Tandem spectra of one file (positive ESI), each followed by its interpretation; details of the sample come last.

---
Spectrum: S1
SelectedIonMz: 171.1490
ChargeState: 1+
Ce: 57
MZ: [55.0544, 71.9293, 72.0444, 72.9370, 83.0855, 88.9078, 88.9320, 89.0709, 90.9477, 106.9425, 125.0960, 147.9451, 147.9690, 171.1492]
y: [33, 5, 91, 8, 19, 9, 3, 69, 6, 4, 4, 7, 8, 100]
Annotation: Likely 3-Cyclohexyl-1,1-dimethylurea, CN(C)C(=O)NC1CCCCC1 (C9H18N2O, [M+H]+). (p = 0.70). RT 65 s.
Possible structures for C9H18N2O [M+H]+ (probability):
  0.70 3-Cyclohexyl-1,1-dimethylurea, CN(C)C(=O)NC1CCCCC1
  0.30 other
Assigned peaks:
  171.1492: C9H19N2O+ (precursor)
  125.0960: C8H13O+ (loss of CH6N2)
  89.0709: C3H9N2O+ (loss of C6H10)
  83.0855: C6H11+ from *C1CCCCC1
  72.0444: C3H6NO+ (loss of C6H13N)
  55.0544: C4H7+ (loss of C5H12N2O)

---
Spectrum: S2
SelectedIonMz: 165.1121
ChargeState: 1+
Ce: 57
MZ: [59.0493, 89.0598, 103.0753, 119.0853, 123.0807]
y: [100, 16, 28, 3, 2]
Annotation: Likely Triethylene glycol monomethyl ether, COCCOCCOCCO (C7H16O4, [M+H]+). Class: Organooxygen compounds. (p = 0.75). RT 74 s.
Possible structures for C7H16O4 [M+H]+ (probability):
  0.75 Triethylene glycol monomethyl ether, COCCOCCOCCO
  0.25 other
Assigned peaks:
  103.0753: C5H11O2+ from *CCOCCOC
  89.0598: C4H9O2+ (loss of C3H8O2)
  59.0493: C3H7O+ (loss of C4H10O3)

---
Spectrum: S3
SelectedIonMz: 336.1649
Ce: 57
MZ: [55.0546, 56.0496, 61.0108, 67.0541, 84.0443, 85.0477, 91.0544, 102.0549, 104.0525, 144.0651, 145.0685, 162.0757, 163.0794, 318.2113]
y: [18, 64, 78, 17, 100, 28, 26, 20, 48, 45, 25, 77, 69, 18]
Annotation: Small ions: 162.0757 C6H12NO4+, 144.0651 C6H10NO3+, 102.0549 C4H8NO2+, 91.0544 C7H7+, 84.0443 C4H6NO+, 67.0541 C5H7+, 56.0496 C3H6N+, 55.0546 C4H7+. The spectrum may be mixed. RT 82 s.

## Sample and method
Organism or sample type: Homo sapiens
Mass spectrometer: Thermo Q Exactive HF hybrid Orbitrap
Time: 4 days
Strain: A549
Treatment: mock infection (DMEM only)
Material: A549 cells
This injection: genotype: Human
Dataset: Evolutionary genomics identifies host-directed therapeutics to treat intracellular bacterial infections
